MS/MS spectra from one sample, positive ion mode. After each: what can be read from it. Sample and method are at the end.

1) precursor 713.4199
81.070 10 C6H9+
84.081 32 C5H10N+
99.044 6 C5H7O2+
102.091 8 C5H12NO+
115.039 10 C5H7O3+
123.116 29 C9H15+
136.075 4
159.065 28 C7H11O4+
166.159 9 C11H20N+
202.107 8 C9H16NO4+
216.123 100 C10H18NO4+
242.137 5 C12H20NO4+
285.180 9 C14H25N2O4+
298.200 39 C16H28NO4+
499.300 14 C25H43N2O8+
713.420 40 precursor
Best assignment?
Ion formula probably C36H61N2O12+. Estimated probability 0.67. Eluted at 2.5 min.

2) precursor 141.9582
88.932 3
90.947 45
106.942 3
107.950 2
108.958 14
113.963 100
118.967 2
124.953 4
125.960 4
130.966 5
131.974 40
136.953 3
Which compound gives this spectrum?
Reads as inorganic or metal-containing ion. Estimated probability 0.80. Eluted at 2.5 min.

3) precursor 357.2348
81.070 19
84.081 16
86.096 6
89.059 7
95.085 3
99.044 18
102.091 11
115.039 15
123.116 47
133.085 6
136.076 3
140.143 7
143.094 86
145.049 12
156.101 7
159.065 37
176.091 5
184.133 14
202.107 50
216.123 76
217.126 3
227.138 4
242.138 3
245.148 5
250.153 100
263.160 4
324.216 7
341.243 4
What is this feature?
Low-mass fragments fit 156.101 C8H14NO2+, 140.143 C9H18N+, 133.085 C6H13O3+, 123.116 C9H15+, 115.039 C5H7O3+, 102.091 C5H12NO+, 99.044 C5H7O2+, 89.059 C4H9O2+, 86.096 C5H12N+, 84.081 C5H10N+, 81.070 C6H9+. Eluted at 2.5 min.

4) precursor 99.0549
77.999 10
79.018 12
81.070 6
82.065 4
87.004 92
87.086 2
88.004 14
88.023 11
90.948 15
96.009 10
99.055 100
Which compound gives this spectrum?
Ion formula probably C4H7N2O+. Eluted at 2.5 min.

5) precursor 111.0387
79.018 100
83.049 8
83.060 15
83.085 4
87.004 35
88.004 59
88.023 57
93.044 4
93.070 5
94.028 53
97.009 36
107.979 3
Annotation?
Unassigned. Eluted at 2.5 min.

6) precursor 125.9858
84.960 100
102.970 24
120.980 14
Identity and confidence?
Likely calcium adduct ion: CaC3H4NO2+. Estimated probability 0.65. Eluted at 2.6 min.

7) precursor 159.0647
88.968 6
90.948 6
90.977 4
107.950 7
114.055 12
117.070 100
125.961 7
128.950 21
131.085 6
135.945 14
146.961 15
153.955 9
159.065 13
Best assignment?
The ion is C7H11O4+. A better scan would help confirm this. Some main peaks are unassigned, so the spectrum may be mixed. Eluted at 2.7 min.

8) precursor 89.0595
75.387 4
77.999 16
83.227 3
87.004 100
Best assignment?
Ion formula probably C4H9O2+. A better scan would help confirm this. Eluted at 2.7 min.

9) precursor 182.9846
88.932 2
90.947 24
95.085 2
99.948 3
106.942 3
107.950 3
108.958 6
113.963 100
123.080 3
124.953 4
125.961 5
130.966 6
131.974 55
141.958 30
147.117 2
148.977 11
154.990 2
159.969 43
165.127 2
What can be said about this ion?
Reads as inorganic or metal-containing ion. Estimated probability 0.80. Eluted at 2.7 min.

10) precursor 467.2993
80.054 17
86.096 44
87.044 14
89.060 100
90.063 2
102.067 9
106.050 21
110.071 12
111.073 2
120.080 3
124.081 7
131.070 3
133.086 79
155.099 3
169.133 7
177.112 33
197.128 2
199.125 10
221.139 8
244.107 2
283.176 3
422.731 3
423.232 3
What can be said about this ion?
Low-mass fragments fit 169.133 C9H17N2O+, 133.086 C6H13O3+, 106.050 C3H8NO3+, 89.060 C4H9O2+, 87.044 C4H7O2+, 86.096 C5H12N+. Eluted at 2.7 min.

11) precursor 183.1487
85.065 8 C5H9O+ (C5H10N2 lost)
90.947 10
100.075 11 C5H10NO+ (C5H9N lost)
108.958 2
113.963 41
130.966 2
131.974 21
141.958 12
148.977 4
156.138 100 C9H18NO+ (HCN lost)
159.969 16
183.149 14 precursor
Identity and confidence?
C10H19N2O+; most likely C10H18N2O as [M+H]+. No structure assigned. Estimated probability 0.89. Eluted at 2.7 min.

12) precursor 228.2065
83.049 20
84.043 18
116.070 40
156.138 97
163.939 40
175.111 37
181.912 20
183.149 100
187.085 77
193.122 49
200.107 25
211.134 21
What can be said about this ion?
Ion formula probably C12H26N3O+. A better scan would help confirm this. Eluted at 2.7 min.

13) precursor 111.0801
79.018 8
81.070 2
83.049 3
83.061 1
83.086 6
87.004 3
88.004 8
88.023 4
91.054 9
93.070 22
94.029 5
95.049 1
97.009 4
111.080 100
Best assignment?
C7H11O+; most likely C7H10O as [M+H]+. No structure assigned. Eluted at 2.8 min.

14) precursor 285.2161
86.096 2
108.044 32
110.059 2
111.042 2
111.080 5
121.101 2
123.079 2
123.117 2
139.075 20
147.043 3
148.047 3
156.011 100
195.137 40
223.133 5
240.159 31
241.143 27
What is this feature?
Ion formula probably C15H29N2O3+. Another ion of the same compound would help confirm this. Eluted at 2.8 min.

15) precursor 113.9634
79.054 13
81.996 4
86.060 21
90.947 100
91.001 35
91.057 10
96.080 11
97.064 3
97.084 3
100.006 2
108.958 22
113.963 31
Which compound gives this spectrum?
No confident match or formula. Eluted at 2.8 min.

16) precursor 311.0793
92.049 6 C6H6N+ (piece *c1ccc(N)cc1)
93.052 4
108.044 48 C6H6NO+
109.047 34
110.060 3
111.063 2
127.050 3
128.054 2
154.061 4 C6H8N3O2+ (piece *Nc1cc(OC)nc(OC)n1)
155.068 6
156.011 86 C6H6NO2S+ (piece *S(=O)(=O)c1ccc(N)cc1)
156.076 100 C6H10N3O2+ (piece *Nc1cc(OC)nc(OC)n1)
157.014 74
157.080 77
173.057 2
174.062 7
218.022 17 C6H8N3O4S+ (piece *S(=O)(=O)Nc1cc(OC)nc(OC)n1)
219.026 16
231.082 7
237.035 2
245.102 3
246.106 55
Identity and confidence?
[M+H]+ of C12H14N4O4S, probably Sulfadimethoxine, COc1cc(NS(=O)(=O)c2ccc(N)cc2)nc(OC)n1. Likely class: Benzene and substituted derivatives. Estimated probability 0.71. Eluted at 2.9 min.
Structure candidates for C12H14N4O4S [M+H]+, most likely first: Sulfadimethoxine, COc1cc(NS(=O)(=O)c2ccc(N)cc2)nc(OC)n1: 71% | sulphamoprine, COc1cc(OC)nc(NS(=O)(=O)c2ccc(N)cc2)n1: 17% | Sulfadoxine, COc1ncnc(NS(=O)(=O)c2ccc(N)cc2)c1OC: 6% | other: 6%

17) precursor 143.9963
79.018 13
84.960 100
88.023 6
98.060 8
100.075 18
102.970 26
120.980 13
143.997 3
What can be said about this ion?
Likely calcium adduct ion: CaC3H6NO3+. Estimated probability 0.58. Eluted at 2.9 min.

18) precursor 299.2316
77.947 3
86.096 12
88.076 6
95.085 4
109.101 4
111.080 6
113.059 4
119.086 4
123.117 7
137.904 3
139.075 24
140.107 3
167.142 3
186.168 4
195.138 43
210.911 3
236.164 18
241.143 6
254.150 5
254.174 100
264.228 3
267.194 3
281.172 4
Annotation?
Precursor loses C2H7N to 254.174. Tentative formulas, best first: C16H31N2O3+ (76% of fragment height). The first would be C16H30N2O3 as [M+H]+. Assuming C16H31N2O3+: assigned ions: 254.174 C14H24NO3+, 236.164 C14H22NO2+, 195.138 C12H19O2+, 139.075 C8H11O2+, 123.117 C9H15+, 111.080 C7H11O+, 95.085 C7H11+, 88.076 C4H10NO+, 86.096 C5H12N+. Eluted at 2.9 min.

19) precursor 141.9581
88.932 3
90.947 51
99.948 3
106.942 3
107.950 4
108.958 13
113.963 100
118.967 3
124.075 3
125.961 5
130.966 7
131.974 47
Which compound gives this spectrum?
Reads as inorganic or metal-containing ion. Estimated probability 0.80. Eluted at 3.0 min.

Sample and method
Sample origin: Homo sapiens
Acquired on: Q Exactive
Preparation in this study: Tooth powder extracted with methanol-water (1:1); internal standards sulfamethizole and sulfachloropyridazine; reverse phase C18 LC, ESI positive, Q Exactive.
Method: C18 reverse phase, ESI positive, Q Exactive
Extract: methanol-water (1:1)
Clinical group: no disease reported
Material: tooth powder
Data set: phase2 1000 teeth
